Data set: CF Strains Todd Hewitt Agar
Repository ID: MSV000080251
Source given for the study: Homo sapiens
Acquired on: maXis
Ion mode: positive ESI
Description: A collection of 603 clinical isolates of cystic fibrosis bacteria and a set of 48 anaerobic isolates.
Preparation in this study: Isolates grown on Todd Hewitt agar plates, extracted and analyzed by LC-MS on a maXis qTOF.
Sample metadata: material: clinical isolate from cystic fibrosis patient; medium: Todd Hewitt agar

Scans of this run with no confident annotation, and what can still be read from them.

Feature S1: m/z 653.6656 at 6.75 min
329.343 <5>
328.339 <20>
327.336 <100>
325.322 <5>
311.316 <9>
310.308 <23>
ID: Tentative composition C40H85N4O2+. This ion alone may not settle the call. (p = 0.82).
Fragment ions: 327.336 C20H43N2O+; 325.322 C20H41N2O+; 311.316 C18H39N4+; 310.308 C20H40NO+

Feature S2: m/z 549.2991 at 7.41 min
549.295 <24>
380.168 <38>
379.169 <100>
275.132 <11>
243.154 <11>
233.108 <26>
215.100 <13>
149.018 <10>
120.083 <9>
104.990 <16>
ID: No confident match or formula.

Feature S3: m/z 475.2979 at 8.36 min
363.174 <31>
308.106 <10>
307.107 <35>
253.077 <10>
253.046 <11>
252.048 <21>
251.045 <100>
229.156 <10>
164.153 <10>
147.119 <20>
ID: Tentative composition C28H44O4P+. (p = 0.80).
Ranked candidates for C28H43O4P [M+H]+: CC(C)(C)CC(C)(C)c1ccc(OP(=O)(O)Oc2ccc(C(C)(C)CC(C)(C)C)cc2)cc1, p=29%; bis(4-tert-butylphenyl) 2-ethylhexyl phosphate, CCCCC(CC)COP(=O)(Oc1ccc(C(C)(C)C)cc1)Oc1ccc(C(C)(C)C)cc1, p=15%; bis(2,4-ditert-butylphenyl) hydrogen phosphate, CC(C)(C)c1ccc(OP(=O)(O)Oc2ccc(C(C)(C)C)cc2C(C)(C)C)c(C(C)(C)C)c1, p=7%; bis(4-octylphenyl) hydrogen phosphate, CCCCCCCCc1ccc(OP(=O)(O)Oc2ccc(CCCCCCCC)cc2)cc1, p=7%; 2-hexyldecyl diphenyl phosphate, CCCCCCCCC(CCCCCC)COP(=O)(Oc1ccccc1)Oc1ccccc1, p=3%; none of these, p=39%
Fragment ions: 307.107 C16H20O4P+; 251.045 C12H12O4P+

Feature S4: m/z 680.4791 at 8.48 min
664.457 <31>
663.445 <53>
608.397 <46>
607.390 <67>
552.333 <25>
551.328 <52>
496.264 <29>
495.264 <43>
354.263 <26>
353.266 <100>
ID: Tentative composition C42H67NO4P+.

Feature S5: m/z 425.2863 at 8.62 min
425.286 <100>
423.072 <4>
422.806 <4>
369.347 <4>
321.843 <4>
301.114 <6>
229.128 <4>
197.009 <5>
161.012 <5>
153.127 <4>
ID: Tentative composition C22H42NaO6+. A better scan would help confirm this.

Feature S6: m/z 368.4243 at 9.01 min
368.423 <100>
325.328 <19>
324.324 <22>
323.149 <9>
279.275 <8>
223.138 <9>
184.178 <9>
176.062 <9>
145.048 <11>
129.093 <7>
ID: Tentative composition C25H54N+. A better scan would help confirm this.

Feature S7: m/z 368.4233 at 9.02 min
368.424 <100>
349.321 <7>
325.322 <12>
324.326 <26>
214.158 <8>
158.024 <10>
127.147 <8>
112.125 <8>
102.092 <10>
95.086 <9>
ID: Tentative composition C25H54N+. A better scan would help confirm this.

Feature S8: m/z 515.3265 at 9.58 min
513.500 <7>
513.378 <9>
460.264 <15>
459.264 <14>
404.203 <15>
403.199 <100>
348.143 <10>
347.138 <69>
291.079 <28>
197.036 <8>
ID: Likely formula C31H47O4P ([M+H]+, ion C31H48O4P+). (p = 0.84).
Ranked candidates for C31H47O4P [M+H]+: CC(=O)CP(=O)(Oc1ccc(C(C)(C)C)cc1C(C)(C)C)Oc1ccc(C(C)(C)C)cc1C(C)(C)C (in silico), p=6%; CC(C)(C)c1cc2c(c(C(C)(C)C)c1)OP(=O)(O)Oc1c(cc(C(C)(C)C)cc1C(C)(C)C)CCC2, p=6%; none of these, p=88%
Fragment ions: 459.264 C27H40O4P+; 403.199 C23H32O4P+; 347.138 C19H24O4P+; 291.079 C15H16O4P+; 197.036 C9H10O3P+

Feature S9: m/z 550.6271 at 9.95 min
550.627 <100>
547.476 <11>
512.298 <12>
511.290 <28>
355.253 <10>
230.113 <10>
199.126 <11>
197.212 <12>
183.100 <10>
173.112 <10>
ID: Tentative composition C38H80N+. Some main peaks are unassigned, so the spectrum may be mixed.

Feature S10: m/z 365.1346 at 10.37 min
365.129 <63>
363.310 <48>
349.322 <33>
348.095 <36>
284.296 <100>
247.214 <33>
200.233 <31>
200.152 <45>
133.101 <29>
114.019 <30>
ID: Fragments with one fitting formula: 133.101 C10H13+, 114.019 C4H4NO3+.

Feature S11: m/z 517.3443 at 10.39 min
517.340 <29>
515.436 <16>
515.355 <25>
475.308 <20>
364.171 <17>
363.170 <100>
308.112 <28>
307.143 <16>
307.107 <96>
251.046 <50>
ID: Likely formula C31H49O4P ([M+H]+, ion C31H50O4P+). A better scan would help confirm this. (p = 0.88).
Ranked candidates for C31H49O4P [M+H]+: CC(C)OP(=O)(Oc1ccc(C(C)(C)C)cc1C(C)(C)C)Oc1ccc(C(C)(C)C)cc1C(C)(C)C (in silico), p=13%; CCCOP(=O)(Oc1ccc(C(C)(C)C)cc1C(C)(C)C)Oc1ccc(C(C)(C)C)cc1C(C)(C)C (in silico), p=6%; none of these, p=81%
Fragment ions: 517.340 precursor; 363.170 C20H28O4P+; 307.143 C17H24O3P+; 307.107 C16H20O4P+

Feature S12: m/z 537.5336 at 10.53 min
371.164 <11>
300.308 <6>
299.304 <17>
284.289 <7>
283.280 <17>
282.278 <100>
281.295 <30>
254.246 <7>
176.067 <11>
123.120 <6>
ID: Likely formula C34H68N2O2 ([M+H]+, ion C34H69N2O2+). A better scan would help confirm this. (p = 0.74).
Ranked candidates for C34H68N2O2 [M+H]+: N-[2-(hexadecanoylamino)ethyl]hexadecanamide, CCCCCCCCCCCCCCCC(=O)NCCNC(=O)CCCCCCCCCCCCCCC, p=15%; none of these, p=85%
Fragment ions: 299.304 C18H39N2O+; 282.278 C18H36NO+; 281.295 C18H37N2+; 254.246 C16H32NO+

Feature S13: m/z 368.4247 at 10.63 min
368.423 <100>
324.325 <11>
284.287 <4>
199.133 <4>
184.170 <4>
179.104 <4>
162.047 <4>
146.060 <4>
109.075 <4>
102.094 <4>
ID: Tentative composition C25H54N+.

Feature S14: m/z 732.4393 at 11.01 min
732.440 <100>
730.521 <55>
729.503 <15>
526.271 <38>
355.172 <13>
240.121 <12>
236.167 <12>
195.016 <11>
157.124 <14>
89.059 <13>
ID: Fragments with one fitting formula: 89.059 C4H9O2+. Commonly read as 89.059 (polyethylene glycol unit), though other structures fit.

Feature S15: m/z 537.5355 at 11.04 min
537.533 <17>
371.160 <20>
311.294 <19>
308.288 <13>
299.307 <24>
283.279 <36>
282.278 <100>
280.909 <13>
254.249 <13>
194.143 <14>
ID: Likely formula C34H68N2O2 ([M+H]+, ion C34H69N2O2+). Some main peaks are unassigned, so the spectrum may be mixed.

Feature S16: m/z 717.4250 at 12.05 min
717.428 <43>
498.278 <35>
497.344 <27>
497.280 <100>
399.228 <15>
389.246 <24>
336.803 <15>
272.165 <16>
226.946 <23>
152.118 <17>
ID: Unknown.

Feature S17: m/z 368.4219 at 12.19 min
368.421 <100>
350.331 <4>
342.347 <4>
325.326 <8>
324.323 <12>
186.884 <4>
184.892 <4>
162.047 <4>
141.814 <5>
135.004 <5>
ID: Tentative composition C25H54N+. A better scan would help confirm this.

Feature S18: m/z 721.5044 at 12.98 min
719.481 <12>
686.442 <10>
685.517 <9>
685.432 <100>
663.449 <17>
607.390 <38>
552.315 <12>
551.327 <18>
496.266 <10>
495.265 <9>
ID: Tentative composition C44H70N2O4P+. This ion alone may not settle the call. Some main peaks are unassigned, so the spectrum may be mixed.
